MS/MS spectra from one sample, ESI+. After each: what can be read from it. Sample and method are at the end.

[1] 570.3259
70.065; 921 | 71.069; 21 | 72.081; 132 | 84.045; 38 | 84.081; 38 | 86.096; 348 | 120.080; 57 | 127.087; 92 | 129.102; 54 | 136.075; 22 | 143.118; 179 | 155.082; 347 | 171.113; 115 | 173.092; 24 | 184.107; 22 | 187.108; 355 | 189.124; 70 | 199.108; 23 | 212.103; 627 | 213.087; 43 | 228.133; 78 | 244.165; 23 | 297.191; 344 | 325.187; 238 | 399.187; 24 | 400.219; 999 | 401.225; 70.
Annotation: Small ions: 171.113 C8H15N2O2+, 155.082 C7H11N2O2+, 143.118 C7H15N2O+, 129.102 C6H13N2O+, 127.087 C6H11N2O+, 120.080 C8H10N+, 86.096 C5H12N+, 72.081 C4H10N+, 70.065 C4H8N+. Often a marker: 86.096 (leucine or isoleucine immonium), 70.065 (proline immonium); isomers are possible. No formula scored well. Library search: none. RT 1.8 min.

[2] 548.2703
70.065; 839 C4H8N+ | 72.081; 277 C4H10N+ | 73.029; 28 | 74.061; 26 | 84.045; 59 C4H6NO+ | 84.081; 78 C5H10N+ | 86.097; 547 C5H12N+ | 89.060; 28 | 101.071; 25 | 104.053; 35 | 110.072; 31 | 120.081; 736 C8H10N+ | 129.103; 35 | 136.076; 30 | 169.134; 25 | 173.092; 999 C7H13N2O3+ | 173.129; 65 C8H17N2O2+ | 185.092; 134 C8H13N2O3+ | 187.109; 37 | 201.124; 73 C9H17N2O3+ | 211.072; 32 | 213.087; 104 C9H13N2O4+ | 217.138; 26 | 229.119; 33 | 233.164; 225 C14H21N2O+ | 261.161; 91 C15H21N2O2+ | 288.119; 298 C11H18N3O6+ | 376.189; 105.
Annotation: Likely formula C26H37N5O8 ([M+H]+, ion C26H38N5O8+). RT 1.9 min.
Possible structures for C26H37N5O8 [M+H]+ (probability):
  CC(C)CC(N)C(=O)NC(Cc1ccccc1)C(=O)NC(CC(=O)O)C(=O)N1CCCC1C(=O)NCC(=O)O (in silico), p=0.11
  CCC(C)C(N)C(=O)NC(CC(=O)O)C(=O)NC(Cc1ccccc1)C(=O)N1CCCC1C(=O)NCC(=O)O (in silico), p=0.05
  something else, p=0.84

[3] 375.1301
70.065; 152 C4H8N+ | 72.081; 68 C4H10N+ | 73.029; 60 C3H5O2+ | 84.045; 61 C4H6NO+ | 85.028; 40 C4H5O2+ | 86.096; 999 C5H12N+ | 87.100; 63 | 97.028; 84 C5H5O2+ | 102.055; 57 C4H8NO2+ | 120.081; 101 C8H10N+ | 132.102; 106 | 141.102; 89 C7H13N2O+ | 148.060; 52 C5H10NO4+ | 197.129; 66 | 199.180; 269 | 200.184; 41 | 215.139; 93 | 227.176; 62 | 243.051; 73 C11H7N4O3+ (loss of C6H12O3) | 243.087; 364 C12H11N4O2+ (loss of C5H8O4) | 245.092; 45 | 285.098; 68 C14H13N4O3+ (loss of C3H6O3) | 333.085; 146 | 334.082; 102 | 351.098; 135 | 352.091; 123 | 357.120; 139 C17H17N4O5+ (loss of H2O) | 375.130; 309 C17H19N4O6+ precursor.
Annotation: Likely formula C17H18N4O6 ([M+H]+, ion C17H19N4O6+). Class: Pteridines and derivatives. This scan alone may not settle the call. RT 1.9 min.
Possible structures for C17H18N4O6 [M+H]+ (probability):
  Vitamin B2 aldehyde, Cc1cc2nc3c(=O)[nH]c(=O)nc-3n(CC(O)C(O)C(O)C=O)c2cc1C, p=0.30
  Cc1cc2nc3c(=O)[nH]c(=O)nc-3n(CC3OC(O)C(O)C3O)c2cc1C, p=0.11
  something else, p=0.59

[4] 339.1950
67.054; 94 C5H7+ | 69.034; 60 C4H5O+ | 69.070; 78 C5H9+ | 70.065; 69 C4H8N+ | 72.081; 37 | 73.029; 47 C3H5O2+ | 79.054; 51 C6H7+ | 81.070; 172 C6H9+ | 83.049; 64 C5H7O+ | 86.097; 59 C5H12N+ | 89.060; 69 C4H9O2+ | 91.054; 40 | 93.070; 52 C7H9+ | 95.049; 89 C6H7O+ | 107.085; 22 | 109.101; 44 C8H13+ | 110.071; 35 | 120.081; 41 C8H10N+ | 123.117; 125 C9H15+ | 126.022; 470 C2H8NO3S+ | 133.101; 122 C10H13+ | 151.112; 332 C10H15O+ (loss of C4H16N2O4S) | 169.122; 57 C10H17O2+ (loss of C4H14N2O3S) | 169.986; 21 | 276.126; 999 C12H22NO4S+ (loss of C2H9NO) | 277.128; 73 | 294.137; 90 C12H24NO5S+ (loss of C2H7N).
Annotation: Tentative composition C14H31N2O5S+. Another ion of the same compound would help confirm this. RT 1.9 min.

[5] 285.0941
56.965; 12 | 70.065; 12 | 73.029; 23 C3H5O2+ | 86.096; 13 | 89.060; 41 C4H9O2+ (loss of C7H9NaO5) | 90.063; 7 | 115.007; 14 | 127.036; 20 C4H8NaO3+ (loss of C7H10O4) | 133.017; 15 | 133.086; 25 C6H13O3+ (loss of C5H5NaO4) | 159.033; 5 | 161.012; 12 | 175.028; 12 | 179.023; 5 | 181.047; 101 C7H10NaO4+ (loss of C4H8O3) | 193.038; 24 | 199.058; 142 C7H12NaO5+ (loss of C4H6O2) | 201.043; 5 | 211.049; 7 | 213.074; 24 C8H14NaO5+ (loss of C3H4O2) | 219.054; 11 | 239.149; 22 | 240.152; 7 | 243.055; 7 | 261.064; 33 | 279.074; 7 | 285.094; 999 C11H18NaO7+ precursor.
Annotation: Tentative composition C11H18NaO7+. RT 1.9 min.

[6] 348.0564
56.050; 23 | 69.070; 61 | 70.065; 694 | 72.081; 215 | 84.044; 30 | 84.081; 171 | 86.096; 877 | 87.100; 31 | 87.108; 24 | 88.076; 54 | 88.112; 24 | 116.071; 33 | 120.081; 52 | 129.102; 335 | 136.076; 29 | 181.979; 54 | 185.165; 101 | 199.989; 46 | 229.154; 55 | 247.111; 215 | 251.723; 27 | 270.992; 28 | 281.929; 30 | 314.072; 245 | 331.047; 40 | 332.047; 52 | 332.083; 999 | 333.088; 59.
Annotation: Small ions: 129.102 C6H13N2O+, 120.081 C8H10N+, 88.076 C4H10NO+, 86.096 C5H12N+, 84.081 C5H10N+, 72.081 C4H10N+, 70.065 C4H8N+, 69.070 C5H9+. Often a marker: 86.096 (leucine or isoleucine immonium), 84.081 (lysine or pipecolate immonium), 70.065 (proline immonium); isomers are possible. No formula scored well. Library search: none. RT 1.9 min.

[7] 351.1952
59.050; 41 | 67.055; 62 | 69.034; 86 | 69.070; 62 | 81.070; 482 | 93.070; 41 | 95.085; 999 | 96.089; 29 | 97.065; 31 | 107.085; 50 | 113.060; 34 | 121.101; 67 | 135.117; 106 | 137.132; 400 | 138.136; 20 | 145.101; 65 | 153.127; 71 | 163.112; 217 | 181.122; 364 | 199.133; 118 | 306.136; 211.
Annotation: Tentative formulas, best first: C23H27O3+, score 0.82. Under C23H27O3+: fragment formulas: 199.133 C11H19O3+, 181.122 C11H17O2+, 163.112 C11H15O+, 153.127 C10H17O+, 145.101 C11H13+, 137.132 C10H17+, 135.117 C10H15+, 121.101 C9H13+, 107.085 C8H11+, 95.085 C7H11+, 93.070 C7H9+, 81.070 C6H9+, 69.070 C5H9+, 69.034 C4H5O+, 67.055 C5H7+, 59.050 C3H7O+. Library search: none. RT 2.1 min.

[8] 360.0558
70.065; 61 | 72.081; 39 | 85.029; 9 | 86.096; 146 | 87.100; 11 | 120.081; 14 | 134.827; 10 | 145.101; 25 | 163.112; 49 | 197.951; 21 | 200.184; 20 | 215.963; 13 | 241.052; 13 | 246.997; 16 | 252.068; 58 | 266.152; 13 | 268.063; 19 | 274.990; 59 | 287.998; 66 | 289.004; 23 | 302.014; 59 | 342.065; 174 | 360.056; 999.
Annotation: Small ions: 145.101 C11H13+, 120.081 C8H10N+, 86.096 C5H12N+, 85.029 C4H5O2+, 72.081 C4H10N+, 70.065 C4H8N+. Often a marker: 86.096 (leucine or isoleucine immonium), 70.065 (proline immonium); isomers are possible. No formula scored well. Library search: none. RT 2.2 min.

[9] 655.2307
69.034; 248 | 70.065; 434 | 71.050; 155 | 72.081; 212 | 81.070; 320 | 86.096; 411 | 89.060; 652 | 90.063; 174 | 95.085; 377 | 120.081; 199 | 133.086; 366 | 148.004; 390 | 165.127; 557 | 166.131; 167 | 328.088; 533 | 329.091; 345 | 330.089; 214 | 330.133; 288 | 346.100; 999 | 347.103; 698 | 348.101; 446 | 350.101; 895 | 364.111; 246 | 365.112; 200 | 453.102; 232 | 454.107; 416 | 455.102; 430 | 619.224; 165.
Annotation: Small ions: 165.127 C11H17O+, 120.081 C8H10N+, 95.085 C7H11+, 89.060 C4H9O2+, 86.096 C5H12N+, 81.070 C6H9+, 72.081 C4H10N+, 71.050 C4H7O+, 70.065 C4H8N+, 69.034 C4H5O+. Often a marker: 120.081 (phenylalanine immonium), 89.060 (polyethylene glycol unit), 86.096 (leucine or isoleucine immonium); isomers are possible. No formula scored well. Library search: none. RT 2.2 min.

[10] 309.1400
55.055; 84 C4H7+ | 67.055; 90 C5H7+ | 69.034; 304 C4H5O+ | 69.070; 134 C5H9+ | 71.049; 199 C4H7O+ | 81.070; 917 C6H9+ | 82.073; 119 | 83.049; 86 C5H7O+ | 83.086; 88 C6H11+ | 93.070; 100 C7H9+ | 95.085; 973 C7H11+ | 96.089; 134 | 105.070; 120 C8H9+ | 107.085; 164 C8H11+ | 109.065; 258 C7H9O+ | 109.101; 103 C8H13+ | 121.101; 71 C9H13+ (loss of C4H9N2NaO5) | 123.117; 163 C9H15+ (loss of C4H7N2NaO5) | 126.022; 848 | 137.132; 999 C10H17+ (loss of C3H5N2NaO5) | 138.136; 192 | 147.117; 233 C11H15+ (loss of C2H7N2NaO5) | 148.120; 65 | 165.127; 916 C11H17O+ (loss of C2H5N2NaO4) | 166.131; 205 | 183.138; 249 C11H19O2+ (loss of C2H3N2NaO3) | 290.141; 177 | 291.145; 64.
Annotation: Tentative composition C13H22N2NaO5+. Another ion of the same compound would help confirm this. RT 2.2 min.

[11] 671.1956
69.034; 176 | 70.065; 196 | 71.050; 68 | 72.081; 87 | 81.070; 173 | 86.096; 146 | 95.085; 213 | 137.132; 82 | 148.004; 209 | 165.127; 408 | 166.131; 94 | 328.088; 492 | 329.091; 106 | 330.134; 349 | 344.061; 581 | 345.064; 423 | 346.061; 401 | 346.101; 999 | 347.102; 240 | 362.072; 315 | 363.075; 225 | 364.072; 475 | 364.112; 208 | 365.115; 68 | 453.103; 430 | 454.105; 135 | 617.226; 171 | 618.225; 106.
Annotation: Small ions: 165.127 C11H17O+, 137.132 C10H17+, 95.085 C7H11+, 86.096 C5H12N+, 81.070 C6H9+, 72.081 C4H10N+, 71.050 C4H7O+, 70.065 C4H8N+, 69.034 C4H5O+. Often a marker: 70.065 (proline immonium); isomers are possible. No formula scored well. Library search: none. RT 2.2 min.

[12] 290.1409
55.055; 82 C4H7+ | 67.055; 84 C5H7+ | 69.034; 522 C4H5O+ | 69.070; 180 C5H9+ | 71.049; 203 C4H7O+ | 79.054; 49 C6H7+ | 81.070; 710 C6H9+ | 83.049; 188 C5H7O+ | 83.086; 41 C6H11+ | 93.070; 140 C7H9+ (loss of C6H15NO4S) | 95.049; 53 C6H7O+ (loss of C7H17NO3S) | 95.085; 701 C7H11+ (loss of C6H13NO4S) | 96.089; 30 | 97.065; 57 C6H9O+ (loss of C7H15NO3S) | 105.070; 154 C8H9+ (loss of C5H15NO4S) | 107.086; 200 C8H11+ (loss of C5H13NO4S) | 109.065; 407 C7H9O+ (loss of C6H15NO3S) | 109.101; 97 C8H13+ (loss of C5H11NO4S) | 119.086; 92 C9H11+ (loss of C4H13NO4S) | 121.101; 75 C9H13+ (loss of C4H11NO4S) | 123.081; 86 C8H11O+ (loss of C5H13NO3S) | 123.117; 90 C9H15+ (loss of C4H9NO4S) | 126.022; 147 C2H8NO3S+ (loss of C11H16O) | 137.132; 328 C10H17+ (loss of C3H7NO4S) | 147.117; 278 C11H15+ (loss of C2H9NO4S) | 165.127; 999 C11H17O+ (loss of C2H7NO3S) | 166.131; 56 | 290.142; 281 C13H24NO4S+ precursor.
Annotation: Likely formula C13H23NO4S ([M+H]+, ion C13H24NO4S+). RT 2.3 min.

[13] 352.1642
55.018; 109 C3H3O+ | 58.066; 60 C3H8N+ | 69.034; 635 C4H5O+ | 69.070; 73 C5H9+ | 70.065; 331 C4H8N+ | 72.081; 79 C4H10N+ | 73.029; 68 C3H5O2+ | 74.060; 68 C3H8NO+ | 81.070; 389 C6H9+ | 84.045; 87 C4H6NO+ | 86.097; 450 C5H12N+ | 87.044; 387 C4H7O2+ | 95.086; 426 C7H11+ | 120.081; 336 C8H10N+ | 127.039; 78 C6H7O3+ | 130.065; 366 C9H8N+ | 132.081; 128 C9H10N+ | 137.133; 357 C10H17+ | 138.022; 479 | 141.055; 234 C7H9O3+ | 144.081; 440 C10H10N+ | 159.092; 802 C10H11N2+ (loss of C10H11NO3) | 165.128; 215 C11H17O+ (loss of C9H5N3O2) | 170.048; 999 C10H6N2O+• | 170.060; 193 C11H8NO+ (loss of C9H14N2O2) | 231.085; 115 | 290.143; 57 | 335.135; 458.
Annotation: Tentatively Trp-Phe, NC(Cc1c[nH]c2ccccc12)C(=O)NC(Cc1ccccc1)C(=O)O or a related isomer (C20H21N3O3, [M+H]+). RT 2.3 min.
Possible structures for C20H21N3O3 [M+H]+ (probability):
  Trp-Phe, NC(Cc1c[nH]c2ccccc12)C(=O)NC(Cc1ccccc1)C(=O)O, p=0.14
  H-phe-trp-oh, NC(Cc1ccccc1)C(=O)NC(Cc1c[nH]c2ccccc12)C(=O)O, p=0.04
  something else, p=0.82

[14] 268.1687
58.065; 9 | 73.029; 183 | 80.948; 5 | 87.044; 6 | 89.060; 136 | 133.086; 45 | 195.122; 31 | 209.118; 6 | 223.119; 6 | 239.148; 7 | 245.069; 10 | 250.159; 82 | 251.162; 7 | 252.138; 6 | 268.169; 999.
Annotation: The ion is C18H22NO+. This scan alone may not settle the call. RT 2.3 min.

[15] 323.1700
67.055; 62 C5H7+ | 69.034; 93 C4H5O+ | 69.070; 146 C5H9+ | 73.065; 71 C4H9O+ | 81.070; 366 C6H9+ | 83.086; 68 C6H11+ | 85.065; 64 C5H9O+ | 95.085; 999 C7H11+ | 96.089; 133 | 97.101; 129 C7H13+ | 107.086; 91 C8H11+ | 109.101; 368 C8H13+ | 110.104; 66 | 119.085; 61 C9H11+ | 121.101; 109 C9H13+ | 123.080; 50 C8H11O+ | 123.117; 179 C9H15+ | 126.022; 357 | 137.132; 132 C10H17+ (loss of C4H10O8) | 149.133; 92 C11H17+ (loss of C3H10O8) | 151.148; 928 C11H19+ (loss of C3H8O8) | 152.152; 192 | 161.132; 138 C12H17+ (loss of C2H10O8) | 169.159; 71 C11H21O+ (loss of C3H6O7) | 179.143; 147 C12H19O+ (loss of C2H8O7) | 215.163; 80 C12H23O3+ (loss of C2H4O5) | 304.157; 103 | 305.159; 61 C14H25O7+ (loss of H2O).
Annotation: Tentative composition C14H27O8+. RT 2.4 min.

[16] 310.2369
57.034; 65 C3H5O+ | 59.050; 892 C3H7O+ | 60.053; 57 | 73.029; 256 C3H5O2+ | 87.044; 54 C4H7O2+ | 89.060; 318 | 117.091; 169 C6H13O2+ (loss of C12H19NO) | 133.086; 155 | 142.122; 47 C8H16NO+ (loss of C10H16O2) | 166.123; 999 C10H16NO+ (loss of C8H16O2) | 167.126; 59 | 175.133; 38 | 177.112; 22 | 184.133; 132 C10H18NO2+ (loss of C8H14O) | 283.175; 23 | 292.226; 128 C18H30NO2+ (loss of H2O) | 310.237; 370 C18H32NO3+ precursor.
Annotation: Tentative composition C18H32NO3+. RT 2.5 min.

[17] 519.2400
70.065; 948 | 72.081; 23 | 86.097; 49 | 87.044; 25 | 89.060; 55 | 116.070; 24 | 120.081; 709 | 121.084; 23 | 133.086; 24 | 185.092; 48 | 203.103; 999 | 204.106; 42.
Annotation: Small ions: 120.081 C8H10N+, 89.060 C4H9O2+, 70.065 C4H8N+. Often a marker: 120.081 (phenylalanine immonium), 70.065 (proline immonium); isomers are possible. Tentative formulas, best first: C19H39N2O14+, score 0.18. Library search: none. RT 2.6 min.

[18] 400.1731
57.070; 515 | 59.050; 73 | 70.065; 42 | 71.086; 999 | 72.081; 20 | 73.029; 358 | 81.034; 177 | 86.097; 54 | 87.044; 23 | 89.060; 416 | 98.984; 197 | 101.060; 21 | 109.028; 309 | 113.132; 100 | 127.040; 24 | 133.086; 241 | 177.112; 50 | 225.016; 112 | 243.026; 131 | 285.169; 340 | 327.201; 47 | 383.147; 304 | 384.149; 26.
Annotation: Mass differences fit NH3 to 383.147. Tentative formulas, best first: C15H31NO9P+, score 0.71. Under C15H31NO9P+: peaks explained: 383.147 C15H28O9P+, 243.026 C6H12O8P+, 225.016 C6H10O7P+, 177.112 C8H17O4+, 133.086 C6H13O3+, 113.132 C8H17+, 109.028 C6H5O2+, 98.984 H4O4P+, 89.060 C4H9O2+, 81.034 C5H5O+, 73.029 C3H5O2+, 71.086 C5H11+, 59.050 C3H7O+, 57.070 C4H9+. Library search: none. RT 2.6 min.

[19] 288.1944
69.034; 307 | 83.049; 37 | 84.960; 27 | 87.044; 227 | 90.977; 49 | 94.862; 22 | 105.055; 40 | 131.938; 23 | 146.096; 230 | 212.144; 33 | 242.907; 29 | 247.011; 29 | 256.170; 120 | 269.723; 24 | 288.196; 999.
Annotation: Small ions: 146.096 C10H12N+, 87.044 C4H7O2+, 83.049 C5H7O+, 69.034 C4H5O+. Tentative formulas, best first: C18H26NO2+, score 0.42. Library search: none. RT 2.6 min.

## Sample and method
Source given for the study: environmental samples
Acquired on: Q Exactive
Preparation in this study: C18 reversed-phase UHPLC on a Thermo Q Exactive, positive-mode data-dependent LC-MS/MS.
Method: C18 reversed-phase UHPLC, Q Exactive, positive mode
Title: EMP 500 Metabolomics
Accession: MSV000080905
